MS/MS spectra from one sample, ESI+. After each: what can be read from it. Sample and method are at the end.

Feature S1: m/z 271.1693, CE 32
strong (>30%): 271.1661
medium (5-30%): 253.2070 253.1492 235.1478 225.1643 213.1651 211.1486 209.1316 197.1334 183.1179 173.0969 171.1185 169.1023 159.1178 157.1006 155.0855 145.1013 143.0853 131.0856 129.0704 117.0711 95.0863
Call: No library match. Formula: undetermined. Precursor loses 2 H2O to 235.1478, CH2O2 to 225.1643, C2H4O2 to 211.1486. Low-mass fragments fit 155.0855 C12H11+, 145.1013 C11H13+, 143.0853 C11H11+, 131.0856 C10H11+, 129.0704 C10H9+. Observed at 9.7 min.

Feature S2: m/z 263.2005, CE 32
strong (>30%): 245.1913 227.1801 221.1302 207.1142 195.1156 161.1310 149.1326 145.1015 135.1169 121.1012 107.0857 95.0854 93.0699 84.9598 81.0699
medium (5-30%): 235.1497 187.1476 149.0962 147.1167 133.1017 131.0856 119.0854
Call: Tentatively the lipid FA 17:3;O (C17H28O3, [M+H-H2O]+). The spectrum may be mixed. Observed at 9.7 min.
Peak formulas, by exact mass: 227.1801: C17H23+ loss of 2 H2O; 187.1476: C14H19+ loss of C3H8O2; 149.1326: C11H17+ loss of C6H10O2; 149.0962: C10H13O+ loss of C7H14O; 147.1167: C11H15+ loss of C6H12O2; 145.1015: C11H13+ loss of C6H14O2; 135.1169: C10H15+ loss of C7H12O2; 133.1017: C10H13+ loss of C7H14O2; 131.0856: C10H11+ loss of C7H16O2; 121.1012: C9H13+ loss of C8H14O2; 119.0854: C9H11+ loss of C8H16O2; 107.0857: C8H11+ loss of C9H16O2; 95.0854: C7H11+ loss of C10H16O2; 93.0699: C7H9+ loss of C10H18O2; 81.0699: C6H9+ loss of C11H18O2

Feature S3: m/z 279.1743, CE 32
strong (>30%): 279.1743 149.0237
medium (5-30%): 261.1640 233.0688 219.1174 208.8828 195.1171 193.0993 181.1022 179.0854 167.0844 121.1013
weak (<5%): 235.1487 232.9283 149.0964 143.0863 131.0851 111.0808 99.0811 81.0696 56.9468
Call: The ion is C20H23O+. A better scan would help confirm this. The spectrum may be mixed. Observed at 9.7 min.

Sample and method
Source: Homo sapiens
Instrument: Thermo Q Exactive HF-X Orbitrap
Clinical group: low semen quality
Material: seminal plasma
Birth outcome: Live birth
This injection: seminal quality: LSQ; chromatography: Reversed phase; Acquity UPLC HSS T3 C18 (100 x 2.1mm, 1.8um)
Project: Sperm Environmental Epigenetics and Development Study (SEEDS)
Accession: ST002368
